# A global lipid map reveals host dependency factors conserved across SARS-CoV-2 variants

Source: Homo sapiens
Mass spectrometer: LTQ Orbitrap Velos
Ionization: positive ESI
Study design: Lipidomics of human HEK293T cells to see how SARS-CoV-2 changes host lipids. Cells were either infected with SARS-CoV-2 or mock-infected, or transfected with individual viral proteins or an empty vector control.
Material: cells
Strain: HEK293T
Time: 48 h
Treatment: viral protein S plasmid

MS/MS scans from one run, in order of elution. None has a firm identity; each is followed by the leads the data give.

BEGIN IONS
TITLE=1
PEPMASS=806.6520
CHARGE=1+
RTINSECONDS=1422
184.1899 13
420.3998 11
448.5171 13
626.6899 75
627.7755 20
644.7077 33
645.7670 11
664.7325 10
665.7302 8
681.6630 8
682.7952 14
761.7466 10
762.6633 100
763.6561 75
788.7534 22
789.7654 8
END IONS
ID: Best ion formula, uncertain: C46H89NNaO8+. This ion alone may not settle the call.

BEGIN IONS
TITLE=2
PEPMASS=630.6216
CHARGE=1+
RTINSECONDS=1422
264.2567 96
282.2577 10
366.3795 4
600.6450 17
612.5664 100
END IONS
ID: Best ion formula, uncertain: C42H80NO2+. This scan alone may not settle the call. Some main peaks are unassigned, so the spectrum may be mixed.

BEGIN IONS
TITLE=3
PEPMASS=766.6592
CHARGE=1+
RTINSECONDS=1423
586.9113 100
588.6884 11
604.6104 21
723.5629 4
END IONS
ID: Composition C46H88NO7+; not identified further. This scan alone may not settle the call. Some main peaks are unassigned, so the spectrum may be mixed.

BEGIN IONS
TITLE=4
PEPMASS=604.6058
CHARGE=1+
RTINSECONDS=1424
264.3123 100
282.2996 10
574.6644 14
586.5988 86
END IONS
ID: Composition C40H78NO2+; not identified further. This scan alone may not settle the call. Some main peaks are unassigned, so the spectrum may be mixed.

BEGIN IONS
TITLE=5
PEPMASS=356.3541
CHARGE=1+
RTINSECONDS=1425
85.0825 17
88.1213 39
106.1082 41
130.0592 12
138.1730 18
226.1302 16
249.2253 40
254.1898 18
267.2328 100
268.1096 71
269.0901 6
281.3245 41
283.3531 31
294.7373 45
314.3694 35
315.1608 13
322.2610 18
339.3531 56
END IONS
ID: Composition C22H46NO2+; not identified further. Some main peaks are unassigned, so the spectrum may be mixed.

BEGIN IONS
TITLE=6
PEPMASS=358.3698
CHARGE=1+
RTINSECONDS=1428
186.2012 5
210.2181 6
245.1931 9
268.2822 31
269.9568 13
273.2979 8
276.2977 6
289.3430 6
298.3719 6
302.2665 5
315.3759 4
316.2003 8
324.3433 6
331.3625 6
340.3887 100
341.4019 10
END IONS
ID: Best ion formula, uncertain: C22H48NO2+.

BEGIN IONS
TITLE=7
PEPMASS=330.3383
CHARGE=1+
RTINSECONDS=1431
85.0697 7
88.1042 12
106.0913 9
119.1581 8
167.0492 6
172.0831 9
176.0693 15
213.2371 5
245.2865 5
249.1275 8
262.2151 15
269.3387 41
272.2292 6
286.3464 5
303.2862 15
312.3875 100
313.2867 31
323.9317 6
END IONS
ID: Best ion formula, uncertain: C20H44NO2+. Some main peaks are unassigned, so the spectrum may be mixed.

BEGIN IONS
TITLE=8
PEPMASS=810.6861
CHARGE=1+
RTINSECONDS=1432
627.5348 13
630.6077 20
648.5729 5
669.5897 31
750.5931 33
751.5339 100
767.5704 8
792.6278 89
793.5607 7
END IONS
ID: Best ion formula, uncertain: C48H92NO8+. This scan alone may not settle the call. Some main peaks are unassigned, so the spectrum may be mixed.

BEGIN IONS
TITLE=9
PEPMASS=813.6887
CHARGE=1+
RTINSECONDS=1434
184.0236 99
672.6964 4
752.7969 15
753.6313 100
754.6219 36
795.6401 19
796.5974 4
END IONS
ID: Best ion formula, uncertain: C47H94N2O6P+. This scan alone may not settle the call.

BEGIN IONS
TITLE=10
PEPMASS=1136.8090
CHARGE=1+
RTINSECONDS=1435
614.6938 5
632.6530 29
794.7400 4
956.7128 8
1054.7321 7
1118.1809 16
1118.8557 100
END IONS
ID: Best ion formula, uncertain: C60H114NO18+. This scan alone may not settle the call. Some main peaks are unassigned, so the spectrum may be mixed.

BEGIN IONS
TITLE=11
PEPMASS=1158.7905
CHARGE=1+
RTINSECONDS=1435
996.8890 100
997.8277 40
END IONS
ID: Best ion formula, uncertain: C60H113NNaO18+. This ion alone may not settle the call.

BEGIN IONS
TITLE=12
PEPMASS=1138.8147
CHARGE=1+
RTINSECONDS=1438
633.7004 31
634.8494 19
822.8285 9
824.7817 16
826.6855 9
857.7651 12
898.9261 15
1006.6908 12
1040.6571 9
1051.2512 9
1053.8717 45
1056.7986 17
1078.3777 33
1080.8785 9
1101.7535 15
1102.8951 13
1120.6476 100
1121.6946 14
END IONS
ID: Best ion formula, uncertain: C60H114NO18+. What was isolated is the M+2 isotope of that ion.

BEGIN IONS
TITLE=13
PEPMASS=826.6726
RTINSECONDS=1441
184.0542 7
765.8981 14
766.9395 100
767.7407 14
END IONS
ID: Best ion formula, uncertain: C48H93NO7P+. This scan alone may not settle the call. Some main peaks are unassigned, so the spectrum may be mixed.

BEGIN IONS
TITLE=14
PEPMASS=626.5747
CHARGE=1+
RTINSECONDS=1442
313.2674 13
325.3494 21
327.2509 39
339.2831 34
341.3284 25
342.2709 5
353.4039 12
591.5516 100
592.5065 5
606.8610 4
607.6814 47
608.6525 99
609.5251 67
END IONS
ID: Best ion formula, uncertain: C38H76NO5+. This scan alone may not settle the call. Some main peaks are unassigned, so the spectrum may be mixed.

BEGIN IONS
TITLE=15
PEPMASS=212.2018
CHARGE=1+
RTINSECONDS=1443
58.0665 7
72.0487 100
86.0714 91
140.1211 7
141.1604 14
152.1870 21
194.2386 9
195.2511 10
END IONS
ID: Best ion formula, uncertain: C13H26NO+. Some main peaks are unassigned, so the spectrum may be mixed.

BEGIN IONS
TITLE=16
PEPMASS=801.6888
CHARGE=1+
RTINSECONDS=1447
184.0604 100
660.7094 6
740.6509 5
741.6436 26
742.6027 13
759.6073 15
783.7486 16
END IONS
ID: Best ion formula, uncertain: C46H94N2O6P+. This scan alone may not settle the call.

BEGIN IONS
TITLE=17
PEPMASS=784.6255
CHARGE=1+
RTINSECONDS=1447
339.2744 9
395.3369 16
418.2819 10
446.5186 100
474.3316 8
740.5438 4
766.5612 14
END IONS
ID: Best ion formula, uncertain: C45H87NO7P+.

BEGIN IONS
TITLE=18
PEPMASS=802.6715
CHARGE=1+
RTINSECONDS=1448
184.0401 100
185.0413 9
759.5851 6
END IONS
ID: Best ion formula, uncertain: C46H93NO7P+. This scan alone may not settle the call.

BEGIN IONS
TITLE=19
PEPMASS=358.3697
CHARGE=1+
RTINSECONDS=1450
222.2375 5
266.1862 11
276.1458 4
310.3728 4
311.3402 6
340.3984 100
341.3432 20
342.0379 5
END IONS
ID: Composition C22H48NO2+; not identified further. Some main peaks are unassigned, so the spectrum may be mixed.

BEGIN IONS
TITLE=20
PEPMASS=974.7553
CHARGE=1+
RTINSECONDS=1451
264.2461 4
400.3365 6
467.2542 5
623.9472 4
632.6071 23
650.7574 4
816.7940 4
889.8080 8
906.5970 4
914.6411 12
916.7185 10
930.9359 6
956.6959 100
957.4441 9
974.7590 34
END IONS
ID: Best ion formula, uncertain: C54H104NO13+. This scan alone may not settle the call. Some main peaks are unassigned, so the spectrum may be mixed.

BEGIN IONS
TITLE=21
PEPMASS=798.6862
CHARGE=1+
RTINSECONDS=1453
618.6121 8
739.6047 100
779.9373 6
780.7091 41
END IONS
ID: Best ion formula, uncertain: C47H92NO8+. This scan alone may not settle the call.

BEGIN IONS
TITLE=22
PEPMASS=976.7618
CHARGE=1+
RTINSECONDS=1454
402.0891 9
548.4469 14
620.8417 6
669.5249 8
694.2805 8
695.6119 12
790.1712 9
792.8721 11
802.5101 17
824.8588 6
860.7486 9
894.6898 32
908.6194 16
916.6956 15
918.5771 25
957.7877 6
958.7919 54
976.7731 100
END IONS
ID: Best ion formula, uncertain: C54H104NO13+. What was isolated is the M+2 isotope of that ion.

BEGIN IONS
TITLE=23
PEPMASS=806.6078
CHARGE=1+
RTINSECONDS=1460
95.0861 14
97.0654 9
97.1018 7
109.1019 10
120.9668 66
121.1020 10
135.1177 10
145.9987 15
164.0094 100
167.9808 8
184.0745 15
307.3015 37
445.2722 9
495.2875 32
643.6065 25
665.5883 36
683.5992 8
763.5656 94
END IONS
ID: Best ion formula, uncertain: C45H86NNaO7P+. Class: Glycerophospholipids. Confidence 0.65.
Peak assignments: 763.5656 = C43H81NaO7P+ (C2H5N lost) | 683.5992 = C43H80NaO4+ | 643.6065 = C43H79O3+ | 495.2875 = C25H45NaO6P+ | 445.2722 = C21H43NaO6P+ | 307.3015 = C21H39O+ | 164.0094 = C2H8NNaO4P+ | 145.9987 = C2H6NNaO3P+ | 135.1177 = C10H15+ | 121.1020 = C9H13+ | 109.1019 = C8H13+ | 97.1018 = C7H13+ | 97.0654 = C6H9O+ | 95.0861 = C7H11+

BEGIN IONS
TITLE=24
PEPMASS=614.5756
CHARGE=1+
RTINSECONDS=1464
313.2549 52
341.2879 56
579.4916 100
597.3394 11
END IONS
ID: Best ion formula, uncertain: C37H76NO5+. This scan alone may not settle the call. Some main peaks are unassigned, so the spectrum may be mixed.

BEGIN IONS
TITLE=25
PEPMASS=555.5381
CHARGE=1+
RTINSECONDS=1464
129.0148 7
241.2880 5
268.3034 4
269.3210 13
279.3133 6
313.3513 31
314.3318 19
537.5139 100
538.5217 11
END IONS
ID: Best ion formula, uncertain: C35H71O4+. This ion alone may not settle the call. Some main peaks are unassigned, so the spectrum may be mixed.
